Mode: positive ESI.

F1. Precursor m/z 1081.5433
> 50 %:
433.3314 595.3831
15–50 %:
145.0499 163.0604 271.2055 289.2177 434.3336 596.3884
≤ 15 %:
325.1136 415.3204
Tentatively CC(CCC1(O)OC2CC3C4CCC5CC(OC6OC(CO)C(OC7OC(CO)C(O)C(O)C7OC7OC(CO)C(O)C(O)C7O)C(O)C6O)C(O)CC5(C)C4CCC3(C)C2C1C)COC1OC(CO)C(O)C(O)C1O or a related isomer (C51H86O25, [M+H-H2O]+). Likely class: Steroids and steroid derivatives. Estimated probability 0.51. Observed at 5.9 min.
Peaks: 145.0499 C6H9O4+; 163.0604 C6H11O5+; 271.2055 C19H27O+; 325.1136 C12H21O10+; 415.3204 C27H43O3+; 433.3314 C27H45O4+; 595.3831 C33H55O9+

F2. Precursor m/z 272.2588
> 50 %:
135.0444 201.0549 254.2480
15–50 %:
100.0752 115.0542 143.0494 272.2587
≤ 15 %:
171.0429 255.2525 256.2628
Composition C16H34NO2+; not identified further. Observed at 6.0 min.

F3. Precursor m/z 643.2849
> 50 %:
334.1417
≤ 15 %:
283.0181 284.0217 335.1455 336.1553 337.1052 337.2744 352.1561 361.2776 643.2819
Likely the lipid LPI 20:4 (C29H49O12P, [M+Na]+). A better scan would help confirm this. Estimated probability 0.74. Observed at 6.6 min.
Peaks: 283.0181 C6H13NaO9P+; 334.1417 C18H22O6+•; 337.2744 C21H37O3+; 643.2819 C29H49NaO12P+ (precursor)

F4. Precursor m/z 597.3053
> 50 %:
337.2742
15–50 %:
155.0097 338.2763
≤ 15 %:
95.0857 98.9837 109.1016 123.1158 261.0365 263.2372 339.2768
A weak lead: LPI 18:2, C27H49O12P, [M+H]+. Estimated probability 0.67. Observed at 6.7 min.
Peaks: 95.0857 C7H11+; 98.9837 H4O4P+; 123.1158 C9H15+; 155.0097 C3H8O5P+; 261.0365 C6H14O9P+; 263.2372 C18H31O+; 337.2742 C21H37O3+

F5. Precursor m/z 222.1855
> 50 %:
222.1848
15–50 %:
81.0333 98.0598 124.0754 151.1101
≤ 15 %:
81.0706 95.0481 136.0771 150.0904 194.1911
Likely the lipid FA 10:2 amide of pyrrolidine (C14H23NO, [M+H]+). Estimated probability 0.80. Observed at 6.7 min.
Peaks: 81.0333 C5H5O+; 81.0706 C6H9+; 98.0598 C5H8NO+; 124.0754 C7H10NO+; 150.0904 C9H12NO+; 194.1911 C13H24N+; 222.1848 C14H24NO+ (precursor)

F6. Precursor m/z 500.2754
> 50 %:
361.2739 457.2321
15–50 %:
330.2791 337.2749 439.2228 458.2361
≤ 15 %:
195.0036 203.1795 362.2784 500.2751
Lipid LPE 18:2 (C23H44NO7P, [M+Na]+); chains and positions are not fixed. A better scan would help confirm this. Estimated probability 0.92. Observed at 6.8 min.
Peaks: 195.0036 C3H9NaO6P+; 203.1795 C15H23+; 330.2791 C22H36NO+; 439.2228 C21H37NaO6P+; 457.2321 C21H39NaO7P+; 500.2751 C23H44NNaO7P+ (precursor)

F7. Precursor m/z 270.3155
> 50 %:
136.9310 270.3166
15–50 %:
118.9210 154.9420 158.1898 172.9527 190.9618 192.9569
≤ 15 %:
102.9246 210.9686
Tentative composition C18H40N+. May be an in-source fragment. Much of the strong signal is not assigned to this ion. Observed at 6.8 min.

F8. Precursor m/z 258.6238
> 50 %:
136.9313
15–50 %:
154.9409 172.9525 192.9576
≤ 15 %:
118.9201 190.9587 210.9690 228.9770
Reads as inorganic or metal-containing ion. Estimated probability 0.80. Observed at 6.8 min.

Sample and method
Source given for the study: food metagenome
MS platform: maXis
Preparation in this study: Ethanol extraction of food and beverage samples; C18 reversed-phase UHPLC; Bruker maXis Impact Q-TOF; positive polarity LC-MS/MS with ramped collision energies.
Material: food and beverage
Extract: ethanol
Method: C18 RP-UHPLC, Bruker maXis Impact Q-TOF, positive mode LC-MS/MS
Study: Global Foodomics dataset 3500
Repository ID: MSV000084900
